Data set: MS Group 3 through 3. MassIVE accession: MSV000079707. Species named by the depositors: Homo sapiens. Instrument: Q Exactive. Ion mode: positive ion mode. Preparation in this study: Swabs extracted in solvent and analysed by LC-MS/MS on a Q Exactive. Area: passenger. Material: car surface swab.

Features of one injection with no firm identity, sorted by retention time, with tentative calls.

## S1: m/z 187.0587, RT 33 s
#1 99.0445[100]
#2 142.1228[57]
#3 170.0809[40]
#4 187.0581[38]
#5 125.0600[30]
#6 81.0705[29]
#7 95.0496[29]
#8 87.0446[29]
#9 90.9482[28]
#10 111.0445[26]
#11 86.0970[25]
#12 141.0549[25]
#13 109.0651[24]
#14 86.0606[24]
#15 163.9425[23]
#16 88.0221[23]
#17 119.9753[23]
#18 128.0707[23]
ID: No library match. No confident formula. Low-mass fragments fit 141.0549 C7H9O3+, 125.0600 C7H9O2+, 111.0445 C6H7O2+, 109.0651 C7H9O+, 99.0445 C5H7O2+, 95.0496 C6H7O+, 87.0446 C4H7O2+.

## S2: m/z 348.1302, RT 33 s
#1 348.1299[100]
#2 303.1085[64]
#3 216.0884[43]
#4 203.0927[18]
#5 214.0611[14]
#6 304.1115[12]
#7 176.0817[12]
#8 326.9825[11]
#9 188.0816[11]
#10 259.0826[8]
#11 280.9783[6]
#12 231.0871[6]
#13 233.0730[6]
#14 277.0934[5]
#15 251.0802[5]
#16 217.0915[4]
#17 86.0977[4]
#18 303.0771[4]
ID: Likely Kinetin Riboside, OCC1OC(n2cnc3c(NCc4ccco4)ncnc32)C(O)C1O or a close isomer (C15H17N5O5, [M+H]+). A better scan would help confirm this.
Assigned peaks: 176.0817 = C9H10N3O+ | 188.0816 = C10H10N3O+ | 203.0927 = C10H11N4O+ | 214.0611 = C11H8N3O2+ | 216.0884 = C10H10N5O+ | 231.0871 = C11H11N4O2+ | 259.0826 = C12H11N4O3+ loss of C3H7NO2 | 277.0934 = C12H13N4O4+ loss of C3H5NO | 303.1085 = C14H15N4O4+ loss of CH3NO | 348.1299 = C15H18N5O5+ precursor
Possible structures for C15H17N5O5 [M+H]+ (probability): Kinetin Riboside, OCC1OC(n2cnc3c(NCc4ccco4)ncnc32)C(O)C1O (0.38) | not listed (0.62)

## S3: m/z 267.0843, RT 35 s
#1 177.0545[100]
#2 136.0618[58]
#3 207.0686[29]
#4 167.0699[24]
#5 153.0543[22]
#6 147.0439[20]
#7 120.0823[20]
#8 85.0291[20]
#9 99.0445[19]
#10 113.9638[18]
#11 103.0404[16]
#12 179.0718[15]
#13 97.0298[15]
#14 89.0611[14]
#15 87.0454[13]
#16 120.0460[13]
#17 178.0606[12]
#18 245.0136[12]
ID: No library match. No confident formula. Low-mass fragments fit 136.0618 C5H6N5+, 99.0445 C5H7O2+, 85.0291 C4H5O2+. Commonly read as 136.0618 (protonated adenine), though other structures fit.

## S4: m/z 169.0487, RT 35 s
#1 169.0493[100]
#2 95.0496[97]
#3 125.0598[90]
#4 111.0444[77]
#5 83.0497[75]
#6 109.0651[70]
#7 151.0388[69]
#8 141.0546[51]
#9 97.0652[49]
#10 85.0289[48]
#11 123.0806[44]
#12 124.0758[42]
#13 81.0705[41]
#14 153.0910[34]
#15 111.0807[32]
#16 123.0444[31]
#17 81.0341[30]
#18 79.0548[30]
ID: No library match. No confident formula. Losses from the precursor: H2O to 151.0388, CO to 141.0546, CO2 to 125.0598, C2H2O3 to 95.0496. Low-mass fragments fit 141.0546 C7H9O3+, 125.0598 C7H9O2+, 123.0444 C7H7O2+, 111.0444 C6H7O2+, 109.0651 C7H9O+, 97.0652 C6H9O+, 95.0496 C6H7O+, 85.0289 C4H5O2+, 83.0497 C5H7O+, 81.0705 C6H9+, 81.0341 C5H5O+, 79.0548 C6H7+.

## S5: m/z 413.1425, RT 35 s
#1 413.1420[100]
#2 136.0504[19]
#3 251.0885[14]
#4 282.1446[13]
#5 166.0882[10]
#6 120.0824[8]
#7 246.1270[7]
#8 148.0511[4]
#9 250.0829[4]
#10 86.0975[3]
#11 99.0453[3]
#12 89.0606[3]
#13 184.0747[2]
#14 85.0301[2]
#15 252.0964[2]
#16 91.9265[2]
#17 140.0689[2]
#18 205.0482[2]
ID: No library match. No confident formula.

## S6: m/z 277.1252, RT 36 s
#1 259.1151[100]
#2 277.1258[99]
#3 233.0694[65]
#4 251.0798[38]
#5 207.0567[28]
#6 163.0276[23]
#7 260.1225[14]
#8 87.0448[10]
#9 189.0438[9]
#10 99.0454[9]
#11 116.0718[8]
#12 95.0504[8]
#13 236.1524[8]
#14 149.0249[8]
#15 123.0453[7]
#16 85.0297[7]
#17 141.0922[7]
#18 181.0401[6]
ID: Likely calcium adduct ion: CaC10H25N2O2S+.

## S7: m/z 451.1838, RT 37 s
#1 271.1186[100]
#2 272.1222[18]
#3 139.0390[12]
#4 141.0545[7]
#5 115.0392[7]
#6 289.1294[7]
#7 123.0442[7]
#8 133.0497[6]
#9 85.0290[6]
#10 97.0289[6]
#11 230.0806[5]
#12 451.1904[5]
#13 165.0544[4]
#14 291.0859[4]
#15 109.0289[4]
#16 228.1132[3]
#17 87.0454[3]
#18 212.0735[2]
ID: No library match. No confident formula. Low-mass fragments fit 141.0545 C7H9O3+, 139.0390 C7H7O3+, 123.0442 C7H7O2+, 115.0392 C5H7O3+, 97.0289 C5H5O2+, 85.0290 C4H5O2+.

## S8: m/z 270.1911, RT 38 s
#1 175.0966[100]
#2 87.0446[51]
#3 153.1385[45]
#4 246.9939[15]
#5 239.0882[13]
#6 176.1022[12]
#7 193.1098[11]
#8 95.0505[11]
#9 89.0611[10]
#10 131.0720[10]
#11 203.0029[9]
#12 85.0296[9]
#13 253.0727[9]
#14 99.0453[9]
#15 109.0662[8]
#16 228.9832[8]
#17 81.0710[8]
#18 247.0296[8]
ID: Likely formula C11H24O6 ([M+NH4]+, ion C11H28NO6+). A better scan would help confirm this.
Assigned peaks: 87.0446 = C4H7O2+ | 175.0966 = C8H15O4+ loss of C3H13NO2

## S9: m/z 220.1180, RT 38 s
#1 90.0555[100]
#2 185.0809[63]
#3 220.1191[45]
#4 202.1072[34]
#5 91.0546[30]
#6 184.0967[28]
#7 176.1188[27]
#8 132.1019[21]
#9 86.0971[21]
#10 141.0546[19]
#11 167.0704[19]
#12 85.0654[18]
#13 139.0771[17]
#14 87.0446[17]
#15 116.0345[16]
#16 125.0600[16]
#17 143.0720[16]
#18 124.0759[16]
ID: Likely pantothenic acid, CC(C)(CO)C(O)C(=O)NCCC(=O)O (C9H17NO5, [M+H]+).
Assigned peaks: 85.0654 = C5H9O+ | 86.0971 = C5H12N+ | 87.0446 = C4H7O2+ | 90.0555 = C3H8NO2+ | 91.0546 = C7H7+ | 116.0345 = C4H6NO3+ (*C(=O)NCCC(=O)O) | 124.0759 = C7H10NO+ loss of C2H8O4 | 125.0600 = C7H9O2+ loss of C2H9NO3 | 132.1019 = C6H14NO2+ loss of C3H4O3 | 141.0546 = C7H9O3+ loss of C2H9NO2 | 167.0704 = C9H11O3+ loss of 2 H2O + NH3 | 184.0967 = C9H14NO3+ loss of 2 H2O | 185.0809 = C9H13O4+ loss of H2O + NH3 | 202.1072 = C9H16NO4+ loss of H2O | 220.1191 = C9H18NO5+ precursor
Possible structures for C9H17NO5 [M+H]+ (probability): pantothenic acid, CC(C)(CO)C(O)C(=O)NCCC(=O)O (0.77) | 2-[(2,4-dihydroxy-3,3-dimethylbutanoyl)amino]propanoic acid, CC(NC(=O)C(O)C(C)(C)CO)C(=O)O (0.04) | not listed (0.19)

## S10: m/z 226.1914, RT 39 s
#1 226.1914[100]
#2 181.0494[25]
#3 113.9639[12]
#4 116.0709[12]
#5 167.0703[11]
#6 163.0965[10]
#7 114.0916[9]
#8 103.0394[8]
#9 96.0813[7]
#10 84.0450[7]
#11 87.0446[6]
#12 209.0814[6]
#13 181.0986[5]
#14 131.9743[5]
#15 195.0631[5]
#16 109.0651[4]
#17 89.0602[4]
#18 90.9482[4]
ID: Ion formula probably C12H24N3O+. This spectrum alone may not be enough to confirm it.

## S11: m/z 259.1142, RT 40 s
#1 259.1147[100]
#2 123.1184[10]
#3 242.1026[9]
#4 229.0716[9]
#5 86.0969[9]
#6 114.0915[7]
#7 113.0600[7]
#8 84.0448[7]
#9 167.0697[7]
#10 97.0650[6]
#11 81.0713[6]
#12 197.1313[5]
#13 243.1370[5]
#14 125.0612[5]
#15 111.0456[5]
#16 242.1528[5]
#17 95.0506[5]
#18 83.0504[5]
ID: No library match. No confident formula. Low-mass fragments fit 97.0650 C6H9O+.

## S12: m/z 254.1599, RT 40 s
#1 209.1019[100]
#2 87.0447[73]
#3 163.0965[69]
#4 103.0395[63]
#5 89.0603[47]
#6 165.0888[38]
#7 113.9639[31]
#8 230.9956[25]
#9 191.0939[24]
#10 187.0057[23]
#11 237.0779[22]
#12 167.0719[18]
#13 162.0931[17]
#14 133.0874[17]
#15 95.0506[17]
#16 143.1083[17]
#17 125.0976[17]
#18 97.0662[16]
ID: Likely formula C10H20O6 ([M+NH4]+, ion C10H24NO6+).

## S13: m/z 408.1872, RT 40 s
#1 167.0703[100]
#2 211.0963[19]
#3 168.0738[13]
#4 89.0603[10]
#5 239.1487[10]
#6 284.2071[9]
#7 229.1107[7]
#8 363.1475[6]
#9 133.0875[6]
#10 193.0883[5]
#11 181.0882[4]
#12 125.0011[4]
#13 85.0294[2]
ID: Tentatively COc1cc(CC(O)CO)cc(OC)c1OC1OC(CO)C(O)C(O)C1O or a related isomer (C17H26O10, [M+NH4]+).
Assigned peaks: 89.0603 = C4H9O2+ | 167.0703 = C9H11O3+ | 211.0963 = C11H15O4+ | 239.1487 = C10H23O6+
Possible structures for C17H26O10 [M+NH4]+ (probability): COc1cc(CC(O)CO)cc(OC)c1OC1OC(CO)C(O)C(O)C1O (0.50) | Todatriol glucoside, COc1cc(CC(O)COC2OC(CO)C(O)C(O)C2O)cc(O)c1OC (0.10) | COc1cc(CC(O)COC2OC(CO)C(O)C(O)C2O)cc(OC)c1O (0.06) | not listed (0.34)

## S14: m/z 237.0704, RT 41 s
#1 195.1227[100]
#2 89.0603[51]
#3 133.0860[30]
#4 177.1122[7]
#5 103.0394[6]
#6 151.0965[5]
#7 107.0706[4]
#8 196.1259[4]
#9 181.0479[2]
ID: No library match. No confident formula. Low-mass fragments fit 103.0394 C4H7O3+.

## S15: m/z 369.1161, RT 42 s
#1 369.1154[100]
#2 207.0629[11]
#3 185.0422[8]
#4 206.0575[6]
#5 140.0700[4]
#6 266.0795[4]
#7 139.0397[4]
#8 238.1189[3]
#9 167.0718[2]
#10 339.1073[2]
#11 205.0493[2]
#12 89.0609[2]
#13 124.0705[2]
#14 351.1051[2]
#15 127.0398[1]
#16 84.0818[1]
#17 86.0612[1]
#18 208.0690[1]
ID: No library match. No confident formula. Losses from the precursor: H2O to 351.1051, C6H10O5 to 207.0629. Low-mass fragments fit 139.0397 C7H7O3+, 127.0398 C6H7O3+.
